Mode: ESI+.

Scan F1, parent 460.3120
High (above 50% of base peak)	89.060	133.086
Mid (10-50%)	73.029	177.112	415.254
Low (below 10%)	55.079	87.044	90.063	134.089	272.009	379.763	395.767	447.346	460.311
[M+NH4]+ of C20H42O10; best candidate, uncertain: PEG-10EO, CCOCCOCCOCCOCCOCCOCCOCCOCCOCCO. RT = 8 s.
Annotated peaks: 73.029 C3H5O2+; 87.044 C4H7O2+; 89.060 C4H9O2+; 133.086 C6H13O3+; 177.112 C8H17O4+; 415.254 C18H39O10+; 460.311 C20H46NO10+ (precursor)
Ranked candidates for C20H42O10 [M+NH4]+: PEG-10EO, CCOCCOCCOCCOCCOCCOCCOCCOCCOCCO (52%); other (48%)

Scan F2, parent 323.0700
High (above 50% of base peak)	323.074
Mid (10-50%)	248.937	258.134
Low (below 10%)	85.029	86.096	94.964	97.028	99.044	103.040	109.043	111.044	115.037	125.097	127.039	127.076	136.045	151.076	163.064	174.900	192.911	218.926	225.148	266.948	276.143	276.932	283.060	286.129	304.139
By mass alone: 127.076 C7H11O2+, 125.097 C8H13O+, 103.040 C4H7O3+, 86.096 C5H12N+, 85.029 C4H5O2+. Commonly read as 86.096 (leucine or isoleucine immonium), though other structures fit. RT = 36 s

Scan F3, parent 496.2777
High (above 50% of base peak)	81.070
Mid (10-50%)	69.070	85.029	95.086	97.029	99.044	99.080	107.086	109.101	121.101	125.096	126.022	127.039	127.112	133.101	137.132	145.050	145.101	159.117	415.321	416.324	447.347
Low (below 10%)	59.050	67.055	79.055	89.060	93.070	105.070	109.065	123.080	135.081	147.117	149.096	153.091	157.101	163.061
By mass alone: 159.117 C12H15+, 157.101 C12H13+, 147.117 C11H15+, 145.101 C11H13+, 137.132 C10H17+, 133.101 C10H13+, 109.101 C8H13+, 107.086 C8H11+, 105.070 C8H9+, 95.086 C7H11+, 93.070 C7H9+, 89.060 C4H9O2+, 85.029 C4H5O2+, 81.070 C6H9+, 79.055 C6H7+, 69.070 C5H9+, 67.055 C5H7+, 59.050 C3H7O+. RT = 151 s

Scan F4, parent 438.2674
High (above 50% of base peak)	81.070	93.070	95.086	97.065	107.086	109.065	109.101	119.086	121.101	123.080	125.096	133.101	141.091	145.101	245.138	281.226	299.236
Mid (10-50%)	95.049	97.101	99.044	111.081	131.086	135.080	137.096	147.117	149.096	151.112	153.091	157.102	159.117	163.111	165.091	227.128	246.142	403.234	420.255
Likely formula C24H39NO4S ([M+H]+, ion C24H40NO4S+). A better scan would help confirm this. RT = 158 s.
Annotated peaks: 81.070 C6H9+; 93.070 C7H9+; 95.049 C6H7O+; 95.086 C7H11+; 97.065 C6H9O+; 97.101 C7H13+; 99.044 C5H7O2+; 107.086 C8H11+; 109.065 C7H9O+; 109.101 C8H13+; 111.081 C7H11O+; 119.086 C9H11+; 123.080 C8H11O+; 125.096 C8H13O+; 131.086 C10H11+; 133.101 C10H13+; 135.080 C9H11O+; 137.096 C9H13O+; 141.091 C8H13O2+; 145.101 C11H13+; 147.117 C11H15+; 149.096 C10H13O+; 151.112 C10H15O+; 153.091 C9H13O2+; 157.102 C12H13+; 159.117 C12H15+; 163.111 C11H15O+; 165.091 C10H13O2+; 227.128 C12H19O4+; 281.226 C21H29+; 299.236 C21H31O+; 420.255 C24H38NO3S+

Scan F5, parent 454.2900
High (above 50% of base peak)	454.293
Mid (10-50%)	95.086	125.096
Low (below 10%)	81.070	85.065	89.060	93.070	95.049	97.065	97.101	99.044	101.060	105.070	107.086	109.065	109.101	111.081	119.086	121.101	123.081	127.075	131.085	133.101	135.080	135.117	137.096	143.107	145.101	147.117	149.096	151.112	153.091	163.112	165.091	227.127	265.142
Tentative composition C26H41NNaO4+. This ion alone may not settle the call. RT = 181 s.
Annotated peaks: 81.070 C6H9+; 85.065 C5H9O+; 93.070 C7H9+; 95.049 C6H7O+; 95.086 C7H11+; 97.065 C6H9O+; 97.101 C7H13+; 99.044 C5H7O2+; 101.060 C5H9O2+; 105.070 C8H9+; 107.086 C8H11+; 109.065 C7H9O+; 109.101 C8H13+; 111.081 C7H11O+; 119.086 C9H11+; 123.081 C8H11O+; 125.096 C8H13O+; 127.075 C7H11O2+; 131.085 C10H11+; 133.101 C10H13+; 135.080 C9H11O+; 135.117 C10H15+; 137.096 C9H13O+; 143.107 C8H15O2+; 145.101 C11H13+; 147.117 C11H15+; 149.096 C10H13O+; 151.112 C10H15O+; 153.091 C9H13O2+; 163.112 C11H15O+; 165.091 C10H13O2+; 454.293 C26H41NNaO4+ (precursor)

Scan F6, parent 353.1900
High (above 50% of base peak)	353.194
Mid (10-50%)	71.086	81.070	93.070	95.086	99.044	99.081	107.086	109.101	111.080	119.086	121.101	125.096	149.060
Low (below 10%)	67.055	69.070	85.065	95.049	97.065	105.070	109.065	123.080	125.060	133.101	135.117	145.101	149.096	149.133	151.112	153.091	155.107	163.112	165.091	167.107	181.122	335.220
By mass alone: 155.107 C9H15O2+, 149.133 C11H17+, 145.101 C11H13+, 135.117 C10H15+, 133.101 C10H13+, 125.060 C7H9O2+, 119.086 C9H11+, 109.101 C8H13+, 107.086 C8H11+, 105.070 C8H9+, 97.065 C6H9O+, 95.086 C7H11+, 93.070 C7H9+, 81.070 C6H9+, 71.086 C5H11+, 69.070 C5H9+, 67.055 C5H7+. RT = 202 s

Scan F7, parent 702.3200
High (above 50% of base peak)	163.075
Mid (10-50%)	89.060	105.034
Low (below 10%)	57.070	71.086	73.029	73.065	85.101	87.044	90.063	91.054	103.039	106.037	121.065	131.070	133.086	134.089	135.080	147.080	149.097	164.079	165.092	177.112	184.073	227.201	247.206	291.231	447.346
By mass alone: 89.060 C4H9O2+, 87.044 C4H7O2+, 71.086 C5H11+. Commonly read as 89.060 (polyethylene glycol unit), though other structures fit. RT = 261 s

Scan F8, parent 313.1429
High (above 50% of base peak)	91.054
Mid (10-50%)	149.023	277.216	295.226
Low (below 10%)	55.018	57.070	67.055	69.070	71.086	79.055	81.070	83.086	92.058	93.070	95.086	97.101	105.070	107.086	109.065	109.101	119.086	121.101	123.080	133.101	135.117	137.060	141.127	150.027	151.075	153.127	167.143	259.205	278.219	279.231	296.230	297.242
Likely Benzyl butyl phthalate, CCCCOC(=O)c1ccccc1C(=O)OCc1ccccc1 or a close isomer (C19H20O4, [M+H]+). Likely class: Benzene and substituted derivatives. RT = 264 s.
Annotated peaks: 69.070 C5H9+; 81.070 C6H9+; 91.054 C7H7+; 123.080 C8H11O+; 137.060 C8H9O2+; 149.023 C8H5O3+; 151.075 C9H11O2+
Ranked candidates for C19H20O4 [M+H]+: Benzyl butyl phthalate, CCCCOC(=O)c1ccccc1C(=O)OCc1ccccc1 (87%); other (13%)

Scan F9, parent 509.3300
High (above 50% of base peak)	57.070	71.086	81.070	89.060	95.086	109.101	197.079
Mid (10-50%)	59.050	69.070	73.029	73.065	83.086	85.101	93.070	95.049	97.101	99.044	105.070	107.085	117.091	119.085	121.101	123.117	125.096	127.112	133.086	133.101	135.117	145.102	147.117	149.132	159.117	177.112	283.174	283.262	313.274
By mass alone: 159.117 C12H15+, 149.132 C11H17+, 147.117 C11H15+, 145.102 C11H13+, 135.117 C10H15+, 133.101 C10H13+, 123.117 C9H15+, 119.085 C9H11+, 109.101 C8H13+, 107.085 C8H11+, 105.070 C8H9+, 97.101 C7H13+, 95.086 C7H11+, 93.070 C7H9+, 89.060 C4H9O2+, 85.101 C6H13+, 83.086 C6H11+, 81.070 C6H9+, 73.065 C4H9O+, 73.029 C3H5O2+, 71.086 C5H11+, 69.070 C5H9+, 59.050 C3H7O+, 57.070 C4H9+. Commonly read as 89.060 (polyethylene glycol unit), though other structures fit. RT = 315 s

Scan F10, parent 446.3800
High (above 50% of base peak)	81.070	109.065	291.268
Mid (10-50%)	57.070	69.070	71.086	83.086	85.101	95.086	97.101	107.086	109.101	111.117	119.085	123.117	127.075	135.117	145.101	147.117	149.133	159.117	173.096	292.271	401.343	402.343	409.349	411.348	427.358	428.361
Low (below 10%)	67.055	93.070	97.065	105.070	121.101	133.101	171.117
By mass alone: 171.117 C13H15+, 159.117 C12H15+, 149.133 C11H17+, 147.117 C11H15+, 145.101 C11H13+, 135.117 C10H15+, 133.101 C10H13+, 123.117 C9H15+, 119.085 C9H11+, 111.117 C8H15+, 109.101 C8H13+, 107.086 C8H11+, 105.070 C8H9+, 97.101 C7H13+, 95.086 C7H11+, 93.070 C7H9+, 85.101 C6H13+, 83.086 C6H11+, 81.070 C6H9+, 71.086 C5H11+, 69.070 C5H9+, 67.055 C5H7+, 57.070 C4H9+. RT = 333 s

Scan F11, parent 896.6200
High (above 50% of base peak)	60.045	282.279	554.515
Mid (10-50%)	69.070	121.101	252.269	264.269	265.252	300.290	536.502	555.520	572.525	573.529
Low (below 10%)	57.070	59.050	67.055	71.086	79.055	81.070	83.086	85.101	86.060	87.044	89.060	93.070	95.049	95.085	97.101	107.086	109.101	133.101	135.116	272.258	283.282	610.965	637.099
By mass alone: 109.101 C8H13+, 97.101 C7H13+, 95.085 C7H11+, 93.070 C7H9+, 87.044 C4H7O2+, 83.086 C6H11+, 81.070 C6H9+, 69.070 C5H9+, 60.045 C2H6NO+, 59.050 C3H7O+. RT = 343 s

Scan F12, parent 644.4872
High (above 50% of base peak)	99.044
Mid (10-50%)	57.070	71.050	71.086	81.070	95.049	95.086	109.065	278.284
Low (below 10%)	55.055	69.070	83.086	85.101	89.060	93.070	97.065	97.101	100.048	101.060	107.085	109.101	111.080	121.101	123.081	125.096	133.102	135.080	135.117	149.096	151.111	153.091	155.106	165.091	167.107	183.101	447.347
Formula candidates: C39H66NO6+ (score 0.53, explains 100%). Top candidate: [M+NH4]+ of C39H62O6. Assuming C39H66NO6+: assigned ions: 447.347 C28H47O4+, 278.284 C19H36N+, 183.101 C10H15O3+, 165.091 C10H13O2+, 153.091 C9H13O2+, 149.096 C10H13O+, 135.080 C9H11O+, 125.096 C8H13O+, 123.081 C8H11O+, 111.080 C7H11O+, 109.101 C8H13+, 109.065 C7H9O+, 107.085 C8H11+, 99.044 C5H7O2+, 97.101 C7H13+, 97.065 C6H9O+, 95.086 C7H11+, 95.049 C6H7O+, 93.070 C7H9+, 85.101 C6H13+, 83.086 C6H11+, 81.070 C6H9+, 71.086 C5H11+, 71.050 C4H7O+, 69.070 C5H9+, 57.070 C4H9+. RT = 344 s

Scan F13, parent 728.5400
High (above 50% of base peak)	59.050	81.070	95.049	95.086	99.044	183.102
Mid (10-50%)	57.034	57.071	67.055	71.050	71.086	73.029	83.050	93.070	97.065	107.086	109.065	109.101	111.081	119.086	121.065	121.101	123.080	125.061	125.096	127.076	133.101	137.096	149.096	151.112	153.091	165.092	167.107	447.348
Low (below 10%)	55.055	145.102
By mass alone: 165.092 C10H13O2+, 145.102 C11H13+, 133.101 C10H13+, 127.076 C7H11O2+, 125.061 C7H9O2+, 121.065 C8H9O+, 119.086 C9H11+, 109.101 C8H13+, 109.065 C7H9O+, 107.086 C8H11+, 95.086 C7H11+, 93.070 C7H9+, 83.050 C5H7O+, 81.070 C6H9+, 73.029 C3H5O2+, 71.086 C5H11+, 71.050 C4H7O+, 67.055 C5H7+, 59.050 C3H7O+, 57.071 C4H9+, 57.034 C3H5O+, 55.055 C4H7+. RT = 344 s

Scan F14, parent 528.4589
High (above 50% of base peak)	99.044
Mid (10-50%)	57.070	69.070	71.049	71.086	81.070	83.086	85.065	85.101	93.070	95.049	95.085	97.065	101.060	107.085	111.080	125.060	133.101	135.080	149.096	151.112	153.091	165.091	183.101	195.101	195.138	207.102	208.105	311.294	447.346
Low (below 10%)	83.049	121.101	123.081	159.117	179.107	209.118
By mass alone: 159.117 C12H15+, 151.112 C10H15O+, 133.101 C10H13+, 123.081 C8H11O+, 107.085 C8H11+, 95.085 C7H11+, 93.070 C7H9+, 85.101 C6H13+, 83.086 C6H11+, 81.070 C6H9+, 71.086 C5H11+, 71.049 C4H7O+, 69.070 C5H9+, 57.070 C4H9+. Formula candidates: C31H62NO5+ (score 0.44, explains 96%). RT = 357 s

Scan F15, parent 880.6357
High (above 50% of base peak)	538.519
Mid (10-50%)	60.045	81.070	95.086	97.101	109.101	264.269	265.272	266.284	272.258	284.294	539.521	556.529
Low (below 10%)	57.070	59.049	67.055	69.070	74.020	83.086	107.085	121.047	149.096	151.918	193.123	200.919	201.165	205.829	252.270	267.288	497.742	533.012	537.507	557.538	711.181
Mass differences fit C12H20O10 to 556.529. By mass alone: 109.101 C8H13+, 107.085 C8H11+, 97.101 C7H13+, 95.086 C7H11+, 83.086 C6H11+, 81.070 C6H9+, 69.070 C5H9+, 67.055 C5H7+, 60.045 C2H6NO+, 57.070 C4H9+. RT = 369 s

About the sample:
Source: Homo sapiens
Mass spectrometer: Q Exactive
Method: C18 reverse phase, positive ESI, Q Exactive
Extract: ethanol-water (9:1)
Material: feces
Time: day 1
